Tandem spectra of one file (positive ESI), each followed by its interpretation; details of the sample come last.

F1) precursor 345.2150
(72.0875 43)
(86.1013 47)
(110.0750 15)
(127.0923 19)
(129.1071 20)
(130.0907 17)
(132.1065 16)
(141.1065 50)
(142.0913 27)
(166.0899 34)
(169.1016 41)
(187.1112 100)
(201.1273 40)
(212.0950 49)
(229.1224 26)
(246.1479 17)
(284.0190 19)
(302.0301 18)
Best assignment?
C15H29N4O5+; most likely C15H28N4O5 as [M+H]+. No structure assigned. Much of the strong signal is not assigned to this ion. Retention time: 3.0 min.

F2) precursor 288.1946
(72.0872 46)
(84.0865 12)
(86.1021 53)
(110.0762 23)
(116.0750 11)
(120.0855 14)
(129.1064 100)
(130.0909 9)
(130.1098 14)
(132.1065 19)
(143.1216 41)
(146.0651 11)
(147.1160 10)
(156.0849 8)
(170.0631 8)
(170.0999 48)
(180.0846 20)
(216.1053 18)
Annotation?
C13H26N3O4+; most likely C13H25N3O4 as [M+H]+. No structure assigned. Much of the strong signal is not assigned to this ion. Retention time: 3.0 min.

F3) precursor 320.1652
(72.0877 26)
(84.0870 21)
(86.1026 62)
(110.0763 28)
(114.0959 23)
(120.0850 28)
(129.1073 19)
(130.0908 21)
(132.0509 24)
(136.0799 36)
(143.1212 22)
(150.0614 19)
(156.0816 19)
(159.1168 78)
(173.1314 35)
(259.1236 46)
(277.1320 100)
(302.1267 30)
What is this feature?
The ion is C13H26N3O4S+. This scan alone may not settle the call. Retention time: 2.9 min.

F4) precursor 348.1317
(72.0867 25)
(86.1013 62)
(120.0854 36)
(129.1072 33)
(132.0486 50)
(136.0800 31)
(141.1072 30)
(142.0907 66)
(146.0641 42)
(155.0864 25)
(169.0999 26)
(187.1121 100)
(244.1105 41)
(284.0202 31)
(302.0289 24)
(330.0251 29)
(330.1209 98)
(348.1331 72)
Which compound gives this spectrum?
Precursor loses H2O to 330.1209. Formula: undetermined. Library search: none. Retention time: 3.0 min.

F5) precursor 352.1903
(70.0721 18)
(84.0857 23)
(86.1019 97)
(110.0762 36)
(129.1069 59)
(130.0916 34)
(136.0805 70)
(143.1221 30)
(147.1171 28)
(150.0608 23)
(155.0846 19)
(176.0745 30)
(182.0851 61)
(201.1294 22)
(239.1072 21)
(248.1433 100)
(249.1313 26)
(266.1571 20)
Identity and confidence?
The ion is C17H26N3O5+. This scan alone may not settle the call. Much of the strong signal is not assigned to this ion. Retention time: 2.9 min.

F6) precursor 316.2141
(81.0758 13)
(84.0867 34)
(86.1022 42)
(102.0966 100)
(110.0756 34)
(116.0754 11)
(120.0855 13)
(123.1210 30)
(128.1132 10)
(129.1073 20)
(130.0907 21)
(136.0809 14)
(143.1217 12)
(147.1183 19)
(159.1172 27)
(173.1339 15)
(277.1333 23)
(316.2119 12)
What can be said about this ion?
The ion is C16H30NO5+. This scan alone may not settle the call. Much of the strong signal is not assigned to this ion. Retention time: 3.0 min.

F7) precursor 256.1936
(84.0854 3)
(96.0845 4)
(107.0899 2)
(108.0861 3)
(110.0759 3)
(120.0852 6)
(122.1005 2)
(124.1161 3)
(132.0491 3)
(180.1422 3)
(192.1799 3)
(220.1734 39)
(221.1749 4)
(225.0576 4)
(234.9545 4)
(238.1837 61) (C14H24NO2+ loss of H2O)
(239.1856 8)
(256.1942 100) (C14H26NO3+ precursor)
Annotation?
C14H26NO3+; most likely C14H25NO3 as [M+H]+. No structure assigned. This scan alone may not settle the call. Retention time: 3.0 min.

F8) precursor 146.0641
(75.0284 2)
(77.0441 5)
(91.0590 16) (C4H11S+ loss of C2HNO)
(101.0442 4)
(103.0581 3)
(105.0488 5)
(117.0621 9)
(118.0701 6) (C5H12NS+ loss of CO)
(119.0533 2)
(128.0538 100) (C6H10NS+ loss of H2O)
(129.0517 31)
(130.0469 5)
(130.0656 3)
(132.0491 4)
(146.0641 33) (C6H12NOS+ precursor)
Identity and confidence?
C6H12NOS+; most likely C6H11NOS as [M+H]+. No structure assigned. This scan alone may not settle the call. Retention time: 3.0 min.

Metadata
Organism: Mus musculus
MS platform: impact
Preparation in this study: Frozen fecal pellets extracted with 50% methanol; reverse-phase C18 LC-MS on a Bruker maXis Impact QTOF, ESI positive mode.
Time: day 3 post-infection
Extract: 50% methanol
Material: feces
Treatment: uninfected control
Infection phase: post
Latitude and longitude as deposited: 32.84 N, 117.26 W
Method: LC-MS C18 positive ESI, maXis Impact
Health: healthy
Keywords: Chagas, fecal, Trypanosoma cruzi
